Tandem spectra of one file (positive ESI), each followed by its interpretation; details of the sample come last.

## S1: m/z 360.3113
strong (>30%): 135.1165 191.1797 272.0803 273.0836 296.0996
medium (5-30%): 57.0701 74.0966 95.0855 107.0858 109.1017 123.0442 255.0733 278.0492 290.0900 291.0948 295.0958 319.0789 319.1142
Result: Fragments with one fitting formula: 135.1165 C10H15+, 123.0442 C7H7O2+, 109.1017 C8H13+, 107.0858 C8H11+, 95.0855 C7H11+, 74.0966 C4H12N+, 57.0701 C4H9+. No confident formula. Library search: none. It comes off at 5.7 min.

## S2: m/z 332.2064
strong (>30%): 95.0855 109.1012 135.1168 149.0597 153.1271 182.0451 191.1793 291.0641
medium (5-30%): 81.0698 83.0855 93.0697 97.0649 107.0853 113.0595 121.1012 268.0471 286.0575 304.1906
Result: Best ion formula, uncertain: C16H30NO6+. Confidence 0.50. It comes off at 5.8 min.
Annotated peaks: 191.1793 C14H23+ | 182.0451 C8H8NO4+ | 153.1271 C10H17O+ | 149.0597 C9H9O2+ | 135.1168 C10H15+ | 121.1012 C9H13+ | 113.0595 C6H9O2+ | 109.1012 C8H13+ | 107.0853 C8H11+ | 97.0649 C6H9O+ | 95.0855 C7H11+ | 93.0697 C7H9+ | 83.0855 C6H11+ | 81.0698 C6H9+

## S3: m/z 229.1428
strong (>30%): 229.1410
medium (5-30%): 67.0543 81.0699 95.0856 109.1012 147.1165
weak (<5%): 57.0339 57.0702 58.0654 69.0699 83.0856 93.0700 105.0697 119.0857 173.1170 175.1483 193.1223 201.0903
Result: Precursor loses 2 H2O to 193.1223, C6H10O4 to 83.0856. Fragments with one fitting formula: 173.1170 C9H17O3+, 109.1012 C8H13+, 95.0856 C7H11+, 93.0700 C7H9+, 83.0856 C6H11+, 81.0699 C6H9+, 69.0699 C5H9+, 67.0543 C5H7+, 58.0654 C3H8N+, 57.0702 C4H9+, 57.0339 C3H5O+. No confident formula. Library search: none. It comes off at 5.8 min.

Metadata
Sample origin: Alternaria
Mass spectrometer: Q Exactive
Preparation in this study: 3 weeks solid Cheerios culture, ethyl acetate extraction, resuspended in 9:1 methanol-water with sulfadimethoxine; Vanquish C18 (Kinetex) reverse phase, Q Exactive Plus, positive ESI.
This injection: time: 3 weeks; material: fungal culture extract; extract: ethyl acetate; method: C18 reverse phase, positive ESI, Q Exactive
Data set: Chemical and Genetic Fungal Diversity
